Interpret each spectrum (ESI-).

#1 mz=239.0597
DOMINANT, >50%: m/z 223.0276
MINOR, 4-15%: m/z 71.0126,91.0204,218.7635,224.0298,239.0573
Candidate ion formulas, none certain: C9H11N4O2S- (score 0.54, explains 71%). The first would be C9H12N4O2S as [M-H]-. Under C9H11N4O2S-: assigned ions: 223.0276 C8H7N4O2S-, 71.0126 C3H3O2-. The spectrum may be mixed. Retention 26 s. Energy setting: 40.

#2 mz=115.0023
DOMINANT, >50%: m/z 71.0126 [C3H3O2- (CO2 lost)],72.9918 [C2HO3- (C2H2O lost)],99.0075,100.9866 [C3HO4- (CH2 lost)]
MAJOR, 15-50%: m/z 59.0126 [C2H3O2- (C2O2 lost)],71.0490,83.0126,87.0075 [C3H3O3- (CO lost)],115.0024 [C4H3O4- (precursor)]
MINOR, 4-15%: m/z 58.0285,72.0079,74.0235,97.0280,100.0151
Tentative composition C4H3O4-. (p = 0.77) The spectrum may be mixed. Retention 27 s. Energy setting: 40.

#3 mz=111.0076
DOMINANT, >50%: m/z 111.0075 [C5H3O3- (precursor)]
MAJOR, 15-50%: m/z 55.0177 [C3H3O- (C2O2 lost)],67.0177 [C4H3O- (CO2 lost)],83.0126 [C4H3O2- (CO lost)]
MINOR, 4-15%: m/z 70.0285,79.9560
TRACE, <4%: m/z 68.0130,68.9970,69.0335,71.0126,78.9580,83.0491,84.0076,84.0160
Tentative composition C5H3O3-. (p = 0.75). Retention 27 s. Energy setting: 40.
Ranked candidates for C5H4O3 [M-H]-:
- 3-hydroxy-2H-pyran-2-one, O=c1occcc1O 0.17
- 3-Hydroxy-4H-pyran-4-one, O=c1ccocc1O 0.09
- 2-oxopenta-3,4-dienoic acid, C=C=CC(=O)C(=O)O 0.03
- something else 0.71

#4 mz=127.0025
DOMINANT, >50%: m/z 71.0126 [C3H3O2- (C2O2 lost)],99.0075 [C4H3O3- (CO lost)],127.0026 [C5H3O4- (precursor)]
MAJOR, 15-50%: m/z 55.0177 [C3H3O- (C2O3 lost)],83.0126 [C4H3O2- (CO2 lost)],86.0235
MINOR, 4-15%: m/z 57.0334,58.0286,68.9970 [C3HO2- (C2H2O2 lost)],82.0285,85.0283,95.0125,100.0393,112.0151
Likely formula C5H4O4 ([M-H]-, ion C5H3O4-). (p = 0.81) The spectrum may be mixed. Retention 27 s. Energy setting: 40.

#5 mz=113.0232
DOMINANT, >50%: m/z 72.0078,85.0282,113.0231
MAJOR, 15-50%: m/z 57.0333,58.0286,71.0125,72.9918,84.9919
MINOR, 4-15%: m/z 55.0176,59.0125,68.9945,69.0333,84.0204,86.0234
Mass differences fit CO to 85.0282. The spectrum may be mixed. Retention 27 s. Energy setting: 40.

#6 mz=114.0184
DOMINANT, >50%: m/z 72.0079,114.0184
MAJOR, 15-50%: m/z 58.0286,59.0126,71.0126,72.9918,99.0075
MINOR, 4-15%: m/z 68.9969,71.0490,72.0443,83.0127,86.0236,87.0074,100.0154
Mass differences fit HCN to 87.0074, CO to 86.0236, C2H2O to 72.0079, HNCO to 71.0126. Retention 27 s. Energy setting: 40.

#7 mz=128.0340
DOMINANT, >50%: m/z 68.9969 [C3HO2- (C2H5NO lost)]
MAJOR, 15-50%: m/z 57.0333 [C3H5O- (C2HNO2 lost)],58.0286 [C2H4NO- (C3H2O2 lost)],71.0126 [C3H3O2- (C2H3NO lost)],86.0235 [C3H4NO2- (C2H2O lost)],96.9919 [C4HO3- (CH5N lost)],113.9946,128.0341 [C5H6NO3- (precursor)]
MINOR, 4-15%: m/z 72.9919 [C2HO3- (C3H5N lost)],73.0281 [C3H5O2- (C2HNO lost)],87.0075 [C3H3O3- (C2H3N lost)],99.0073 [C4H3O3- (CH3N lost)],100.0392 [C4H6NO2- (CO lost)],111.0074 [C5H3O3- (NH3 lost)]
Tentative composition C5H6NO3-. (p = 0.77). Retention 27 s. Energy setting: 40.

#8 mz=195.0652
DOMINANT, >50%: m/z 97.0283 [C5H5O2- (C5H6O2 lost)],123.0436 [C7H7O2- (C3H4O2 lost)],123.0801 [C8H11O- (C2O3 lost)],124.0746,130.9906,195.0645 [C10H11O4- (precursor)]
MAJOR, 15-50%: m/z 56.0681,151.0751 [C9H11O2- (CO2 lost)]
Tentative composition C10H11O4-. (p = 0.62) The spectrum may be mixed. Retention 28 s. Energy setting: 40.

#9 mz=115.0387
DOMINANT, >50%: m/z 71.0126 [C3H3O2- (C2H4O lost)],72.9918 [C2HO3- (C3H6 lost)],99.0075 [C4H3O3- (CH4 lost)],100.9867,115.0388 [C5H7O3- (precursor)]
MAJOR, 15-50%: m/z 59.0126 [C2H3O2- (C3H4O lost)],71.0490 [C4H7O- (CO2 lost)],83.0126 [C4H3O2- (CH4O lost)],87.0075 [C3H3O3- (C2H4 lost)]
MINOR, 4-15%: m/z 58.0286,72.0078,73.0282 [C3H5O2- (C2H2O lost)],74.0234,100.0152
Tentative composition C5H7O3-. (p = 0.77) The spectrum may be mixed. Retention 28 s. Energy setting: 40.

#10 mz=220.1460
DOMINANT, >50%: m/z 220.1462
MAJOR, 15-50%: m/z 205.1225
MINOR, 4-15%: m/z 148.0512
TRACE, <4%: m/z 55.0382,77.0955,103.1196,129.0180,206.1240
Candidate ion formulas, none certain: C12H18N3O- (score 0.41, explains 60%). Retention 28 s. Energy setting: 40.

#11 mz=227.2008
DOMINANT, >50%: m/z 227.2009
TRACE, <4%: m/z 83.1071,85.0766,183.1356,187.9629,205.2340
Tentative composition C14H27O2-. Retention 29 s. Energy setting: 40.

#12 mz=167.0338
DOMINANT, >50%: m/z 95.0126 [C5H3O2- (C3H4O2 lost)],167.0336 [C8H7O4- (precursor)]
MAJOR, 15-50%: m/z 82.0286,83.0127 [C4H3O2- (C4H4O2 lost)],95.0489 [C6H7O- (C2O3 lost)],97.0281 [C5H5O2- (C3H2O2 lost)],98.0235,111.0443 [C6H7O2- (C2O2 lost)],123.0439 [C7H7O2- (CO2 lost)],123.0804,126.0186,139.0023,139.0392 [C7H7O3- (CO lost)],152.0102 [C7H4O4-•]
Tentative composition C8H7O4-. (p = 0.84) The spectrum may be mixed. Retention 29 s. Energy setting: 40.

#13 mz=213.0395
DOMINANT, >50%: m/z 111.0077 [C5H3O3-],139.0025,213.0394 [C9H9O6- (precursor)]
MAJOR, 15-50%: m/z 59.0128 [C2H3O2-],67.0178 [C4H3O-],68.9974 [C3HO2-],69.0338 [C4H5O-],95.0124 [C5H3O2-],97.0285 [C5H5O2-],140.0107 [C6H4O4-•]
Tentative composition C9H9O6-. (p = 0.71) The spectrum may be mixed. Retention 29 s. Energy setting: 40.

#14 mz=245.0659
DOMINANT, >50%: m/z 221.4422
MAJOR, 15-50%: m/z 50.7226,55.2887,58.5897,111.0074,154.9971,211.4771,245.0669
Tentative composition C10H13O7-. This ion alone may not settle the call. Much of the strong signal is not assigned to this ion. Retention 29 s. Energy setting: 40.

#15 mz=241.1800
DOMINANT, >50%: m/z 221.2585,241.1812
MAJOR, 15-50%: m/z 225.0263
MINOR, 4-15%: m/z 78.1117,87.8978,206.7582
Tentative composition C14H25O3-. This scan alone may not settle the call. The spectrum may be mixed. Retention 29 s. Energy setting: 40.

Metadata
Species: Edwardsiella tarda
Acquired on: Agilent 6470A
Sample metadata: strain: ATCC 15947; treatment: control (no arginine); material: Bacterial cells; medium: M9 minimal medium; time: 5 h; sample source: Wild-type
Study: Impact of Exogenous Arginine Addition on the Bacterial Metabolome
